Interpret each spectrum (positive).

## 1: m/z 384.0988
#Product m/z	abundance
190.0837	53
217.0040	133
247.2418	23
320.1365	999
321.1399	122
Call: [M+Na]+ of C17H19N3O4S, probably Omeprazole sulfone, COc1ccc2nc(S(=O)(=O)Cc3ncc(C)c(OC)c3C)[nH]c2c1. Class: Benzimidazoles. Collision energy 35.
Chance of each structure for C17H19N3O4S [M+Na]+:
- Omeprazole sulfone, COc1ccc2nc(S(=O)(=O)Cc3ncc(C)c(OC)c3C)[nH]c2c1, p=0.83
- 5-hydroxyomeprazole, COc1ccc2nc([S+]([O-])Cc3ncc(CO)c(OC)c3C)[nH]c2c1, p=0.05
- none of these, p=0.12
Peak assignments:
- 190.0837 C9H13NNaO2+
- 217.0040 C8H6N2NaO2S+
- 320.1365 C17H19N3NaO2+ loss of O2S

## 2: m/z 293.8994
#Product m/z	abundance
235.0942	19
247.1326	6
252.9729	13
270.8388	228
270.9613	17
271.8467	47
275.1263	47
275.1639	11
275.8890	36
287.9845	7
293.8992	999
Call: Likely inorganic or metal-containing ion. Collision energy 35.

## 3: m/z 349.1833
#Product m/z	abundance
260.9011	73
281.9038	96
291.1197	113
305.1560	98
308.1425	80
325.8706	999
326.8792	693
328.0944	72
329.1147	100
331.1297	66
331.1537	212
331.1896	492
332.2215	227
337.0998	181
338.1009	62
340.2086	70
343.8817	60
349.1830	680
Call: Tentative composition C14H30NaO8+. Much of the strong signal is not assigned to this ion. Collision energy 35.

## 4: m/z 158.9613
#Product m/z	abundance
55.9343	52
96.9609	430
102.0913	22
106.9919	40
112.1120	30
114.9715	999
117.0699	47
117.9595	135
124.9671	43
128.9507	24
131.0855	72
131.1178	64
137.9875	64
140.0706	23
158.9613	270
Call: Likely inorganic or metal-containing ion. Collision energy 35.

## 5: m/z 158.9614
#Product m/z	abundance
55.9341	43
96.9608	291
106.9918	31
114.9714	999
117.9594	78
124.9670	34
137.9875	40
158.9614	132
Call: Likely inorganic or metal-containing ion. Collision energy 35.

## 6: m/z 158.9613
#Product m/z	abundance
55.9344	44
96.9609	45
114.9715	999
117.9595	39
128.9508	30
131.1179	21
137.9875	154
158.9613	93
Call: Likely inorganic or metal-containing ion. Collision energy 35.

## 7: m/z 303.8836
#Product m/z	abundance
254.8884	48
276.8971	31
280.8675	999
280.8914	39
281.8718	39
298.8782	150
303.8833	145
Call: Likely inorganic or metal-containing ion. Collision energy 35.

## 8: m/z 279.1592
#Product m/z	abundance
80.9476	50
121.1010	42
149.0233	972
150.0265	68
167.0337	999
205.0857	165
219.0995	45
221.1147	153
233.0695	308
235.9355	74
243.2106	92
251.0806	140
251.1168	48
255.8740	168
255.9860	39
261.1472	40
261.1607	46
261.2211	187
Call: Likely formula C16H22O4 ([M+H]+, ion C16H23O4+). Class: Benzene and substituted derivatives. Collision energy 35.
Peak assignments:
- 121.1010 C9H13+
- 149.0233 C8H5O3+
- 167.0337 C8H7O4+
- 205.0857 C12H13O3+ loss of C4H10O

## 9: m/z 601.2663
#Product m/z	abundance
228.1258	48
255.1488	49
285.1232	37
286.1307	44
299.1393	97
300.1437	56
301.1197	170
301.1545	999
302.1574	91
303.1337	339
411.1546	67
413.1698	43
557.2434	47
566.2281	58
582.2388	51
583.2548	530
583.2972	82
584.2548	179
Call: Tentative composition C33H37N4O7+. Collision energy 35.
Peak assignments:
- 255.1488 C16H19N2O+
- 299.1393 C17H19N2O3+
- 300.1437 C14H22NO6+
- 301.1545 C17H21N2O3+
- 303.1337 C16H19N2O4+
- 411.1546 C22H23N2O6+
- 413.1698 C22H25N2O6+
- 566.2281 C33H32N3O6+ loss of H2O + NH3
- 583.2548 C33H35N4O6+ loss of H2O

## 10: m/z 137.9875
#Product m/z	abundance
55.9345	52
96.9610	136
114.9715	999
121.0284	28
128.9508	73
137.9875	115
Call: Likely inorganic or metal-containing ion. Collision energy 35.

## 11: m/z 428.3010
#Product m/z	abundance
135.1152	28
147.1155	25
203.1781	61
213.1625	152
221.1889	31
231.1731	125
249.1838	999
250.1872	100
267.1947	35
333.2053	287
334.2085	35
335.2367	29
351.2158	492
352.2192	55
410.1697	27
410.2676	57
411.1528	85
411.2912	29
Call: Tentative composition C23H42NO6+. Collision energy 35.

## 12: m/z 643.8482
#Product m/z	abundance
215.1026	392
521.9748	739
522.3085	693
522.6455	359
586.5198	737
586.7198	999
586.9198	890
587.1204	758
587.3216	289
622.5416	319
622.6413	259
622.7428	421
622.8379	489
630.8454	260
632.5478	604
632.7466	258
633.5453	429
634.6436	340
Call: Likely inorganic or metal-containing ion. Collision energy 35.

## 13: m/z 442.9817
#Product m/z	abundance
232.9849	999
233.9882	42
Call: Likely inorganic or metal-containing ion. Collision energy 35.

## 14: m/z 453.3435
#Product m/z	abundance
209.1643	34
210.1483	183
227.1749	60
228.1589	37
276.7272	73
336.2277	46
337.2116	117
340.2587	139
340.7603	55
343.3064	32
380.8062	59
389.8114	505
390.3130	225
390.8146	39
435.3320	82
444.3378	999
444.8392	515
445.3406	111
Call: Likely formula C24H44N4O4 ([M+H]+, ion C24H45N4O4+). Much of the strong signal is not assigned to this ion. Collision energy 35.

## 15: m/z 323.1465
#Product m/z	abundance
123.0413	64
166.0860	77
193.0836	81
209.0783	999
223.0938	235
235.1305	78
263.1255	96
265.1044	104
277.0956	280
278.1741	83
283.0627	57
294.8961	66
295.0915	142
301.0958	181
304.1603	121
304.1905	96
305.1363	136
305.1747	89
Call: Tentative composition C15H24NaO6+. Collision energy 35.
Peak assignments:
- 123.0413 C5H8NaO2+
- 193.0836 C9H14NaO3+
- 209.0783 C9H14NaO4+
- 223.0938 C10H16NaO4+
- 235.1305 C12H20NaO3+ loss of C3H4O3
- 263.1255 C13H20NaO4+ loss of C2H4O2
- 265.1044 C12H18NaO5+ loss of C3H6O
- 305.1363 C15H22NaO5+ loss of H2O

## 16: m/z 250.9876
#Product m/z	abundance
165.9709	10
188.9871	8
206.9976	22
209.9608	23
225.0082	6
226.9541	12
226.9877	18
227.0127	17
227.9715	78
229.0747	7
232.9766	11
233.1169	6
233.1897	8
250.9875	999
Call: Likely inorganic or metal-containing ion. Collision energy 35.

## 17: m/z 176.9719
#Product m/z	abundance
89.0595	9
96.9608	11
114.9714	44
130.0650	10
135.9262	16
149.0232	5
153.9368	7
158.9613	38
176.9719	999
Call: Likely inorganic or metal-containing ion. Collision energy 35.

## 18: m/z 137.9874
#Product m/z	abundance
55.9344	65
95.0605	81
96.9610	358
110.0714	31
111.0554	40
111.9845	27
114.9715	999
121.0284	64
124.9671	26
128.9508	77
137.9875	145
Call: Likely inorganic or metal-containing ion. Collision energy 35.

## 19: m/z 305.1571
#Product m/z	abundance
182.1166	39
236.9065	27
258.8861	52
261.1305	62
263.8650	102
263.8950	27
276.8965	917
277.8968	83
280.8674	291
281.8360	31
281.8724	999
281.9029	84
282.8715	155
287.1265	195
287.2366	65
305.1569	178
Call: Tentative composition C12H26NaO7+. Much of the strong signal is not assigned to this ion. Collision energy 35.

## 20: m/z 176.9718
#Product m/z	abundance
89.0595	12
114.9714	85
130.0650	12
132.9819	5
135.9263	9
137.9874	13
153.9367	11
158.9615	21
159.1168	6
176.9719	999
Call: Tentative composition CH7O6P2+. Collision energy 35.
Chance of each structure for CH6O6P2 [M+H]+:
- Medronic acid, O=P(O)(O)CP(=O)(O)O, p=0.49
- none of these, p=0.51
Peak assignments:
- 114.9714 H5O3P2+ loss of CH2O3
- 132.9819 H7O4P2+ loss of CO2
- 158.9615 CH5O5P2+ loss of H2O
- 176.9719 precursor

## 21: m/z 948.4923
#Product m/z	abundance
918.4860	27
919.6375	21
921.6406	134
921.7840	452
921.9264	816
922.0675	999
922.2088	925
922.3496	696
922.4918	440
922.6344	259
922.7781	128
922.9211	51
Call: Tentative composition C47H75NNaO17+. Much of the strong signal is not assigned to this ion. Collision energy 35.

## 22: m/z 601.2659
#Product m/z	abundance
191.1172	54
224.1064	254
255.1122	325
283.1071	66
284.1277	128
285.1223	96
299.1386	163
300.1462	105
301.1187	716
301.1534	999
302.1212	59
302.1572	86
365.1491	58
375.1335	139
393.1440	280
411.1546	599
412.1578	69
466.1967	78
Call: Likely formula C33H36N4O7 ([M+H]+, ion C33H37N4O7+). Class: Tetrapyrroles and derivatives. Collision energy 35.
Peak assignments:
- 191.1172 C11H15N2O+
- 224.1064 C15H14NO+
- 255.1122 C15H15N2O2+
- 283.1071 C16H15N2O3+
- 284.1277 C17H18NO3+
- 299.1386 C17H19N2O3+
- 300.1462 C17H20N2O3+•
- 301.1187 C16H17N2O4+
- 365.1491 C21H21N2O4+
- 375.1335 C22H19N2O4+
- 393.1440 C22H21N2O5+
- 411.1546 C22H23N2O6+
- 466.1967 C25H28N3O6+

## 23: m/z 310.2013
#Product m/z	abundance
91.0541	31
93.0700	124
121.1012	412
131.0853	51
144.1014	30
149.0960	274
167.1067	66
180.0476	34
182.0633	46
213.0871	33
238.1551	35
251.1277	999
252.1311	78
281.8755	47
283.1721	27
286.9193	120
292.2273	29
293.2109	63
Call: Tentative composition C17H28NO4+. Class: Fatty Acyls. Collision energy 35.
Peak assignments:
- 93.0700 C7H9+
- 121.1012 C9H13+
- 131.0853 C10H11+
- 149.0960 C10H13O+
- 167.1067 C10H15O2+
- 251.1277 C14H19O4+ loss of C3H9N

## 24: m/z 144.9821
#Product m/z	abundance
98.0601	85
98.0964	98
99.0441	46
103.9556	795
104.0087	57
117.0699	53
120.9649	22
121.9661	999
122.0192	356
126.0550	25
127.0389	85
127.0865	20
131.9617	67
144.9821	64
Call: Likely inorganic or metal-containing ion. Collision energy 35.

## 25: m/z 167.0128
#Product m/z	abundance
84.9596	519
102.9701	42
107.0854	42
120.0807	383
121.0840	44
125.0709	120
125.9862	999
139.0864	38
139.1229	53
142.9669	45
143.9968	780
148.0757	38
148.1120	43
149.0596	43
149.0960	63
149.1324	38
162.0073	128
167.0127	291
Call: Probably not a sample metabolite as such: manganese adduct ion, MnC6H10NO+. Collision energy 35.
